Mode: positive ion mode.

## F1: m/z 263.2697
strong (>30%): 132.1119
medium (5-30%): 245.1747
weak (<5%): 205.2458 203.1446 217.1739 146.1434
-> Best ion formula, uncertain: C14H35N2O2+. A better scan would help confirm this. Much of the strong signal is not assigned to this ion. tR 12.1 min.

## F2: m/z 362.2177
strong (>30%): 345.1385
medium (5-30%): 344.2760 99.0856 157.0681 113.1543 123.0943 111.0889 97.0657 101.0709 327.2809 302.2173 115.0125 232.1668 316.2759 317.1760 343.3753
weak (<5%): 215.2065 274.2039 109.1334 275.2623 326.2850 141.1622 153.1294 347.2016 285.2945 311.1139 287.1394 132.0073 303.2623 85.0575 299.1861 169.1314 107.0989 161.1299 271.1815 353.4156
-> The ion is C17H32NO7+. A better scan would help confirm this. tR 12.1 min.

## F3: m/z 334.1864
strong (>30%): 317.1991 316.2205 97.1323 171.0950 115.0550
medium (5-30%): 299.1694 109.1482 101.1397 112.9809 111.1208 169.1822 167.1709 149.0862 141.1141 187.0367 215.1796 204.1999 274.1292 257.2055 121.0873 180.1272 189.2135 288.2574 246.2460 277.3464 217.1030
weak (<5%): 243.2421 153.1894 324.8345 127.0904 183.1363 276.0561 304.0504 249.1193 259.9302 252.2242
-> The ion is C15H28NO7+. A better scan would help confirm this. tR 12.1 min.

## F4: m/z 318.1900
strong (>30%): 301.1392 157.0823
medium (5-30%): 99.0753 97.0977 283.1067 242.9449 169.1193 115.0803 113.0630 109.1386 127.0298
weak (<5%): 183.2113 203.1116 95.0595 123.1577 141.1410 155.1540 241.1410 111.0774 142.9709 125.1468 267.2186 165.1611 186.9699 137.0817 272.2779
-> The ion is C15H28NO6+. A better scan would help confirm this. Much of the strong signal is not assigned to this ion. tR 12.2 min.

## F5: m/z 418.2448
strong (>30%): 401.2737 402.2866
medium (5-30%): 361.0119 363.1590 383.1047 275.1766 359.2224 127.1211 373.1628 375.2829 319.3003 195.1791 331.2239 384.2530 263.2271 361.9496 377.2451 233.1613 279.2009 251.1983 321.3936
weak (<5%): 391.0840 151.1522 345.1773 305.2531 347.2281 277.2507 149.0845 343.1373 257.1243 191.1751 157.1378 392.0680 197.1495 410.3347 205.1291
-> Best ion formula, uncertain: C20H36NO8+. A better scan would help confirm this. Much of the strong signal is not assigned to this ion. tR 12.2 min.

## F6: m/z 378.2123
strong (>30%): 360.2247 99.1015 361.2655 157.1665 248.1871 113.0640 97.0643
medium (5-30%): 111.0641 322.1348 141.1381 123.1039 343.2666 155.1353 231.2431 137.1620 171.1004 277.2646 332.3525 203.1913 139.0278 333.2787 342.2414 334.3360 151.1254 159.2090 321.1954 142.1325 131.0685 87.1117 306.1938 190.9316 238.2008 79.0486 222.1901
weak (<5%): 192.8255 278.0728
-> Best ion formula, uncertain: C17H32NO8+. A better scan would help confirm this. tR 12.4 min.

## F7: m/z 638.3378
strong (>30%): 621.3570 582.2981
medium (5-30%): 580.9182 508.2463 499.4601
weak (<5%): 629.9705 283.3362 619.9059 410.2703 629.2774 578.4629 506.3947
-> Best ion formula, uncertain: C33H54NO7P2+. Another ion of the same compound would help confirm this. Much of the strong signal is not assigned to this ion. tR 12.4 min.

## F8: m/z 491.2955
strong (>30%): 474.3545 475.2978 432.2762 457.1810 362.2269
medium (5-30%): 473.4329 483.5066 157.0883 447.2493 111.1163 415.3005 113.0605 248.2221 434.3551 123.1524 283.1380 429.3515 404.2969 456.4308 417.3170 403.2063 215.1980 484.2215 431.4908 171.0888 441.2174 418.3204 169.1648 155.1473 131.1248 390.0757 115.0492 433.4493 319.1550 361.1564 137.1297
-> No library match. Formula: undetermined. By mass alone: 113.0605 C6H9O2+, 111.1163 C8H15+. tR 12.7 min.

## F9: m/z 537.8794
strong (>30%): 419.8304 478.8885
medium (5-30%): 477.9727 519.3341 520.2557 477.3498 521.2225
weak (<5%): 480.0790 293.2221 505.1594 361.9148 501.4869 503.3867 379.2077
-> Likely inorganic or metal-containing ion. A better scan would help confirm this. Estimated probability 0.78. tR 12.7 min.

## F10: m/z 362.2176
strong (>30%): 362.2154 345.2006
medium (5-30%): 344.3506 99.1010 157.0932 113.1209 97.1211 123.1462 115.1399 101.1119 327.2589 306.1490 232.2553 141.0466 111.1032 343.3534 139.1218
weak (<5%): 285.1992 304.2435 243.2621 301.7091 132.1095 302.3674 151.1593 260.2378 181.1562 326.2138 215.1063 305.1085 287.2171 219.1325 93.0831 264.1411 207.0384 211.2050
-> The ion is C17H32NO7+. A better scan would help confirm this. tR 12.7 min.

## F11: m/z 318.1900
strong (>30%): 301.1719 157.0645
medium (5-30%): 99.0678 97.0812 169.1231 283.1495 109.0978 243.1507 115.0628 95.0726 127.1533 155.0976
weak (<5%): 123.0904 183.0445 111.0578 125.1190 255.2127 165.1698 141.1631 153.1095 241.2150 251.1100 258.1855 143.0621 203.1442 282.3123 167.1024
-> Best ion formula, uncertain: C15H28NO6+. A better scan would help confirm this. tR 12.8 min.

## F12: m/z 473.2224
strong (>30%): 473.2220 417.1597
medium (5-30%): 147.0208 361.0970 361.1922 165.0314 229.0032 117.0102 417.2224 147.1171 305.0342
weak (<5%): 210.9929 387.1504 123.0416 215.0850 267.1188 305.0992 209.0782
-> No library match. Formula: undetermined. Losses from the precursor: C4H8 to 417.1597. By mass alone: 147.1171 C11H15+. tR 12.8 min.

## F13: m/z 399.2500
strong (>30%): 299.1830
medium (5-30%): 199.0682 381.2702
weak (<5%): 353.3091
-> The ion is C18H40O7P+. A better scan would help confirm this. tR 12.9 min.

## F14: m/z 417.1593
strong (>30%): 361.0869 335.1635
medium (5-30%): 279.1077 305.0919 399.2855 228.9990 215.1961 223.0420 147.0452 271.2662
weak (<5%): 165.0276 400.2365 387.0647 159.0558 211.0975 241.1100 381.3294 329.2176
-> Best ion formula, uncertain: C19H31O6P2+. A better scan would help confirm this. tR 12.9 min.

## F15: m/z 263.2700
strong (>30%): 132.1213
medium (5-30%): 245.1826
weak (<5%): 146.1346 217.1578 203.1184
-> Best ion formula, uncertain: C14H35N2O2+. A better scan would help confirm this. Much of the strong signal is not assigned to this ion. tR 13.0 min.

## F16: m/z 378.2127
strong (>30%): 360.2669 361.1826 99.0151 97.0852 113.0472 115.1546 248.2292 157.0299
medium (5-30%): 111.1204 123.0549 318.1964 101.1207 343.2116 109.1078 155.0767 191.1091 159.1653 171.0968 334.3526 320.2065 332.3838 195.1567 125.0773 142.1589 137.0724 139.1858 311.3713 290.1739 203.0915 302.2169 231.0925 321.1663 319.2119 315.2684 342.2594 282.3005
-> Best ion formula, uncertain: C17H32NO8+. A better scan would help confirm this. tR 13.1 min.

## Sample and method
Source: Homo sapiens
Instrument: LTQ Velos ETD
Study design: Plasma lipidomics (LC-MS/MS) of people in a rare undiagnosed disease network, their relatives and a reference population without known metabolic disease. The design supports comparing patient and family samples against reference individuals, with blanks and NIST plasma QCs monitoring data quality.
This injection: method: LC-MS/MS lipidomics positive mode; clinical group: undiagnosed disease network participant (proband or relative); material: blood plasma
Dataset: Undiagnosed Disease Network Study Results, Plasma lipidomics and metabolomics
